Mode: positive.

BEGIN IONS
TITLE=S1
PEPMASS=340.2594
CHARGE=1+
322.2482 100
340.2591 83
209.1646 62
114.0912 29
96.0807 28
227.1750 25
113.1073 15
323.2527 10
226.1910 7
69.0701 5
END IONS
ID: Likely O=C1CCCCCNC(=O)CCCCCNC(=O)CCCCCN1 (C18H33N3O3, [M+H]+). Class: Lactams. Estimated probability 0.75. Eluted at 2.4 min.
Ranked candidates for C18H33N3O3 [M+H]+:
  O=C1CCCCCNC(=O)CCCCCNC(=O)CCCCCN1 (0.75)
  none of these (0.25)

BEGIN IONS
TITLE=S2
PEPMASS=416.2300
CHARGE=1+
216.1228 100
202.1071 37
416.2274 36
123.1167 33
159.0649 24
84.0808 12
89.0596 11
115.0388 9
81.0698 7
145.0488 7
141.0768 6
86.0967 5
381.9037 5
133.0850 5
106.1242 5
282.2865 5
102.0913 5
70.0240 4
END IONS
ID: Ranked ion formulas (unconfirmed): C17H38NO8S+ (73% of fragment height). Low-mass fragments fit 159.0649 C7H11O4+, 123.1167 C9H15+, 84.0808 C5H10N+. Eluted at 2.6 min.

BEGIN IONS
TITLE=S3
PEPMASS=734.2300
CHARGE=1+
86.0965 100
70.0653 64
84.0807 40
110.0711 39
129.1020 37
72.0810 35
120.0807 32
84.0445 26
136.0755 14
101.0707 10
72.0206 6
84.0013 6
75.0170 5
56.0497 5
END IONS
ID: Ranked ion formulas (unconfirmed): C38H37N3NaO11+ (93% of fragment height). Low-mass fragments fit 86.0965 C5H12N+, 84.0807 C5H10N+, 70.0653 C4H8N+. Possible markers: 86.0965 (leucine or isoleucine immonium), 84.0807 (lysine or pipecolate immonium), 70.0653 (proline immonium). Eluted at 4.5 min.

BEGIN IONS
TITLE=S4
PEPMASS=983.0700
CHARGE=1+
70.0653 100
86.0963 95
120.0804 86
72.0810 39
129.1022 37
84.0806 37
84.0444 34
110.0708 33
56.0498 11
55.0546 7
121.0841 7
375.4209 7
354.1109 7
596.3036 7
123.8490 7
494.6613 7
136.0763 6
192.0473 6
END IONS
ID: Low-mass fragments fit 120.0804 C8H10N+, 86.0963 C5H12N+, 70.0653 C4H8N+. Possible markers: 120.0804 (phenylalanine immonium), 86.0963 (leucine or isoleucine immonium), 70.0653 (proline immonium). Eluted at 4.5 min.

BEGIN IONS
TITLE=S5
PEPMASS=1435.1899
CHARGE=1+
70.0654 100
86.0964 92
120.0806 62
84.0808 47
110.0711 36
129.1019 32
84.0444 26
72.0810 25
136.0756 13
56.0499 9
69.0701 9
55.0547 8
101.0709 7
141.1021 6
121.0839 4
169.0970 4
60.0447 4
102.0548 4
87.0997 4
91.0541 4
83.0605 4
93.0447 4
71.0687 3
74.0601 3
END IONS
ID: Low-mass fragments fit 120.0806 C8H10N+, 86.0964 C5H12N+, 70.0654 C4H8N+. Possible markers: 120.0806 (phenylalanine immonium), 86.0964 (leucine or isoleucine immonium), 70.0654 (proline immonium). Eluted at 4.5 min.

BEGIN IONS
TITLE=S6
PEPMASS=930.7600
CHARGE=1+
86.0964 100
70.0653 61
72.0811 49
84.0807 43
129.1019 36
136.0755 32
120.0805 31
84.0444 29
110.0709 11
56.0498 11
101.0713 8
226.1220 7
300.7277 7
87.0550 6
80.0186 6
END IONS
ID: Low-mass fragments fit 86.0964 C5H12N+, 72.0811 C4H10N+, 70.0653 C4H8N+. Possible markers: 86.0964 (leucine or isoleucine immonium), 70.0653 (proline immonium). Eluted at 5.1 min.

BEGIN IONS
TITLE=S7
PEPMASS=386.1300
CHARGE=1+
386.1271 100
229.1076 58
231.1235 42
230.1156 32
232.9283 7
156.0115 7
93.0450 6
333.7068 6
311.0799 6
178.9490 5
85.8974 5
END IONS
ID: Ranked ion formulas (unconfirmed): C14H20N5O8+ (60% of fragment height). Low-mass fragments fit 93.0450 C5H5N2+. Eluted at 5.1 min.

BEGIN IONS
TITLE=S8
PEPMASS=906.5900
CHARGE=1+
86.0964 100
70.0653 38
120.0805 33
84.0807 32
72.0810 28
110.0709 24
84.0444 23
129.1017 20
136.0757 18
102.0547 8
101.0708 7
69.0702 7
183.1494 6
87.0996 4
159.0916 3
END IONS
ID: Low-mass fragments fit 120.0805 C8H10N+, 86.0964 C5H12N+, 70.0653 C4H8N+. Possible markers: 120.0805 (phenylalanine immonium), 86.0964 (leucine or isoleucine immonium), 70.0653 (proline immonium). Eluted at 5.2 min.

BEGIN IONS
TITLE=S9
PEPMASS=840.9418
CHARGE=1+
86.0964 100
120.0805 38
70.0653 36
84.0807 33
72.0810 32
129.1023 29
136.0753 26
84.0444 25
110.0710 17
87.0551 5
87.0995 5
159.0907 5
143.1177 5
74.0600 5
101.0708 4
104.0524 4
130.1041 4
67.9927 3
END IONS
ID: Low-mass fragments fit 120.0805 C8H10N+, 86.0964 C5H12N+, 70.0653 C4H8N+. Possible markers: 120.0805 (phenylalanine immonium), 86.0964 (leucine or isoleucine immonium), 70.0653 (proline immonium). Eluted at 5.2 min.

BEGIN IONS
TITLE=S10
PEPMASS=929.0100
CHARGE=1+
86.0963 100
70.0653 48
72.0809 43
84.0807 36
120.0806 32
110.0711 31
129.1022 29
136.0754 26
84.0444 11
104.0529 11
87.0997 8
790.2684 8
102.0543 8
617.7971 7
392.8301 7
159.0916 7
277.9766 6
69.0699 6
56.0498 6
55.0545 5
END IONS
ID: Low-mass fragments fit 86.0963 C5H12N+, 72.0809 C4H10N+, 70.0653 C4H8N+. Possible markers: 86.0963 (leucine or isoleucine immonium), 70.0653 (proline immonium). Eluted at 5.2 min.

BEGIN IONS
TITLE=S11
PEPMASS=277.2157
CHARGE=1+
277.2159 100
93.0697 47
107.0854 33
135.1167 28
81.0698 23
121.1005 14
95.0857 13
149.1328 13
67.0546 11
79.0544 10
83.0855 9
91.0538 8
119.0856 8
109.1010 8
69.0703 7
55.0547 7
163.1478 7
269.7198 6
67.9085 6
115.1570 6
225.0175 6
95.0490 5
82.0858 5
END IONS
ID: Likely the lipid FA 18:3;O (C18H30O3, [M+H-H2O]+). Estimated probability 0.71. Eluted at 5.6 min.

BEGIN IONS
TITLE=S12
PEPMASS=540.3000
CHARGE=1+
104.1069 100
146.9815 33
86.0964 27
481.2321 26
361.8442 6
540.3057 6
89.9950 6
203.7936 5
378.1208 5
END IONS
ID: Low-mass fragments fit 104.1069 C5H14NO+, 86.0964 C5H12N+. Possible markers: 104.1069 (choline), 86.0964 (leucine or isoleucine immonium). Eluted at 5.7 min.

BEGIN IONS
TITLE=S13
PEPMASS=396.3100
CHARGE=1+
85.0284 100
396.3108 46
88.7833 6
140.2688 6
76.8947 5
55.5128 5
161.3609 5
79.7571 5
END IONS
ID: The ion is C23H42NO4+. Class: Fatty Acyls. A better scan would help confirm this. Estimated probability 0.97. Eluted at 5.9 min.

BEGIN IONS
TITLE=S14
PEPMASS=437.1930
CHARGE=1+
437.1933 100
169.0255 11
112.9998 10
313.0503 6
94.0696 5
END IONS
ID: Ion formula probably C24H30NaO6+. Estimated probability 0.78. Eluted at 6.1 min.
Ranked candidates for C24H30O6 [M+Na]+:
  Eplerenone, COC(=O)C1CC2=CC(=O)CCC2(C)C23OC2CC2(C)C(CCC24CCC(=O)O4)C13 (0.27)
  none of these (0.73)

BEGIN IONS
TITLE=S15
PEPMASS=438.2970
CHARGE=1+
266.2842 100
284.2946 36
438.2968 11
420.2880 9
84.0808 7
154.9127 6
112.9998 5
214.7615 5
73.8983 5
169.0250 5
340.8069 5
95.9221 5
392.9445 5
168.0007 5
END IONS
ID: Likely the lipid LPE O-16:1 (C21H44NO6P, [M+H]+). Estimated probability 0.89. Eluted at 6.3 min.

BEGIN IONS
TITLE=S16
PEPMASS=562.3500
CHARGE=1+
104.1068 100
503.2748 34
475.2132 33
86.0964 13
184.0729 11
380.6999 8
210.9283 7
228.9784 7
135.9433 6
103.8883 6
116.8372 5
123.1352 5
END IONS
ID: Likely the lipid PC 20:2 (C28H52NO8P, [M+H]+). A better scan would help confirm this. Estimated probability 0.76. Eluted at 6.3 min.

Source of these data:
Source: Mus musculus
MS platform: Q Exactive
Preparation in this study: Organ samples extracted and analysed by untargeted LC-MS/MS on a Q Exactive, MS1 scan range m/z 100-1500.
Material: lung
Sex: female
Title: ABX 3D Mouse Plates 22-28
Keywords: 3DMouse
